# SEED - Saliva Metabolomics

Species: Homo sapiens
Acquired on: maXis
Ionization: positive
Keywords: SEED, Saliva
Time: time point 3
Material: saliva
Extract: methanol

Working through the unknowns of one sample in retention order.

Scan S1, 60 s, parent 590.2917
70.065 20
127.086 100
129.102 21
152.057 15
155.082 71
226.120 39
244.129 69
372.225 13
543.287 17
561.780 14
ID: Low-mass fragments fit 70.065 C4H8N+. Commonly read as 70.065 (proline immonium), though other structures fit.

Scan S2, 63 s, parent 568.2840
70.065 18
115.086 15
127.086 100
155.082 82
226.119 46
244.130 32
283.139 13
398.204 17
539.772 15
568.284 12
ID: Low-mass fragments fit 115.086 C5H11N2O+, 70.065 C4H8N+. Commonly read as 70.065 (proline immonium), though other structures fit.

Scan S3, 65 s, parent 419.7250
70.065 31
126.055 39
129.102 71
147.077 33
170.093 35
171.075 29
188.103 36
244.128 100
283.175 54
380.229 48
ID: Low-mass fragments fit 171.075 C7H11N2O3+, 126.055 C6H8NO2+, 70.065 C4H8N+. Commonly read as 70.065 (proline immonium), though other structures fit.

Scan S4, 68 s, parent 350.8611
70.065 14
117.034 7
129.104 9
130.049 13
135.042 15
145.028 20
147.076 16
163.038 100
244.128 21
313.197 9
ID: Low-mass fragments fit 130.049 C5H8NO3+, 70.065 C4H8N+.

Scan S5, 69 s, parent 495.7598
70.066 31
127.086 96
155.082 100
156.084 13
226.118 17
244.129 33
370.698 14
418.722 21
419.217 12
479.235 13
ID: Low-mass fragments fit 70.066 C4H8N+. Commonly read as 70.066 (proline immonium), though other structures fit.

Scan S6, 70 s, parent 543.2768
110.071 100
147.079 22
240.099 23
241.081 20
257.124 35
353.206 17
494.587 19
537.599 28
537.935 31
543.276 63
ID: Not annotated.

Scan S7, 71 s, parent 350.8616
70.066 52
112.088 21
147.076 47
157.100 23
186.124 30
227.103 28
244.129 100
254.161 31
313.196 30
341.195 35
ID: Low-mass fragments fit 70.066 C4H8N+. Commonly read as 70.066 (proline immonium), though other structures fit.

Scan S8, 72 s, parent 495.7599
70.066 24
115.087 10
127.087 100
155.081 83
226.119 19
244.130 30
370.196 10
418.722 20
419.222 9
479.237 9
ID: Low-mass fragments fit 127.087 C6H11N2O+, 115.087 C5H11N2O+, 70.066 C4H8N+. Commonly read as 70.066 (proline immonium), though other structures fit.
